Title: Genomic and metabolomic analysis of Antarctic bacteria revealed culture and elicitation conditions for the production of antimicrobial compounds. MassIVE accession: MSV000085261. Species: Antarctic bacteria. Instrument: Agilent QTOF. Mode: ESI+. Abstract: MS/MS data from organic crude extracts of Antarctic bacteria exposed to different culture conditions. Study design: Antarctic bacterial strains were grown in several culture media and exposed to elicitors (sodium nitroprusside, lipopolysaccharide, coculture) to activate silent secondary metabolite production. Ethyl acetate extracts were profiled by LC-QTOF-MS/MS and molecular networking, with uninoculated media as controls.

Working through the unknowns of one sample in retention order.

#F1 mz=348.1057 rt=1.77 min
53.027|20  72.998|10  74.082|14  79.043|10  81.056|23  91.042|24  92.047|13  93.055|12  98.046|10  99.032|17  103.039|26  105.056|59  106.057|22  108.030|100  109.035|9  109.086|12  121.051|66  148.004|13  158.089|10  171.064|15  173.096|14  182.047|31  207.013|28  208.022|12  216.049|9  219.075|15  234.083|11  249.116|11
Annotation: Formula candidates: C10H23NO10P+ 0.09.

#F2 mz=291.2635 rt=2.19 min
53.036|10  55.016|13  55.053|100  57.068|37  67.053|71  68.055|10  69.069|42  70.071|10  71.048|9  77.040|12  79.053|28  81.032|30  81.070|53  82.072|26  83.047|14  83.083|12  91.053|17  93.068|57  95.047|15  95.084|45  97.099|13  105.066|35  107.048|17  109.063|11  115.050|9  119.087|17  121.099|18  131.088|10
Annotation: Ion formula probably C18H36NaO+. Another ion of the same compound would help confirm this.
Fragment ions: 95.047 C4H8NaO+ (C14H28 lost) | 83.047 C3H8NaO+ | 81.070 C6H9+ | 71.048 C4H7O+ | 69.069 C5H9+ | 67.053 C5H7+ | 57.068 C4H9+ | 55.053 C4H7+

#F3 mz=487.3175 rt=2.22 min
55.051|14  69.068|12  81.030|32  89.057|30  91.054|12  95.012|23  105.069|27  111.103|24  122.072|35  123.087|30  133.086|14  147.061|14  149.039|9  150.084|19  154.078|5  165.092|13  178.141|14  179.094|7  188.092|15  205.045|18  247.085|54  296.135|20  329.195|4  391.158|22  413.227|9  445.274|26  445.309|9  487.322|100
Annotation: Precursor loses C2H2O to 445.309, C3H6 to 445.274. Small ions: 69.068 C5H9+.

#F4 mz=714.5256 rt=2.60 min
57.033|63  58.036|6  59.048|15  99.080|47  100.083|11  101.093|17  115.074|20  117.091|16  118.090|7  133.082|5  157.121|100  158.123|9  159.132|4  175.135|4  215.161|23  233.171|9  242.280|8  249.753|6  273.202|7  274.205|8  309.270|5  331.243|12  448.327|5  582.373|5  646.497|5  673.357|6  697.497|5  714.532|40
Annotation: Ion formula probably C36H76NO12+.
Fragment ions: 714.532 precursor | 331.243 C25H31+ | 157.121 C9H17O2+ | 117.091 C6H13O2+ | 115.074 C6H11O2+ | 99.080 C6H11O+ | 59.048 C3H7O+ | 57.033 C3H5O+
Structure candidates for C36H72O12 [M+NH4]+, most likely first: C=CCOCC(C)OCC(C)OCC(C)OCC(C)OCC(C)OCC(C)OCC(C)OCC(C)OCC(C)OCC(C)OCC(C)O (in silico), p=0.14 | something else, p=0.86

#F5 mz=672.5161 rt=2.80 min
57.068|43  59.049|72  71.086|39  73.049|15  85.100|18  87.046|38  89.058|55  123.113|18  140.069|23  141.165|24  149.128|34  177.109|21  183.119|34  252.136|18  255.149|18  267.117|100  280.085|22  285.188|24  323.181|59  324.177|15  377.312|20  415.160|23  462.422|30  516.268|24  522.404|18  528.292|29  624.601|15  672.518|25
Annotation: Small ions: 141.165 C10H21+, 89.058 C4H9O2+, 85.100 C6H13+, 71.086 C5H11+, 59.049 C3H7O+, 57.068 C4H9+.

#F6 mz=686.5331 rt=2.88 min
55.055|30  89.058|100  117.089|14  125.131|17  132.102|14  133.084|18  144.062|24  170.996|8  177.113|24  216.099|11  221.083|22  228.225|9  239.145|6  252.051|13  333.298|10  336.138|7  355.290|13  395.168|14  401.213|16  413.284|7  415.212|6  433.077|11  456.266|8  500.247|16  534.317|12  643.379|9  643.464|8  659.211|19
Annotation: Small ions: 125.131 C9H17+, 89.058 C4H9O2+, 55.055 C4H7+.

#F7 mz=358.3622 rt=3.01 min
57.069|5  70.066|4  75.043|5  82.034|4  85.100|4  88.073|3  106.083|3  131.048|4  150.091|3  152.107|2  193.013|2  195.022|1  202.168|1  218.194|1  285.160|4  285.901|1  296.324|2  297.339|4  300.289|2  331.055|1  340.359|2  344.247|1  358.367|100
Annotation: Small ions: 85.100 C6H13+, 75.043 C3H7O2+, 70.066 C4H8N+, 57.069 C4H9+.

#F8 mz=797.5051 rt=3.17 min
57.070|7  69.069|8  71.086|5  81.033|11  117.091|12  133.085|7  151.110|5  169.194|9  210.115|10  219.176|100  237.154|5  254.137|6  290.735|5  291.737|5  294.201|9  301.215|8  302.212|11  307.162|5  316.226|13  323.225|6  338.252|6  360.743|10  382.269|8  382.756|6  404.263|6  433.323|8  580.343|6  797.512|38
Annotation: Small ions: 169.194 C12H25+, 69.069 C5H9+, 57.070 C4H9+.
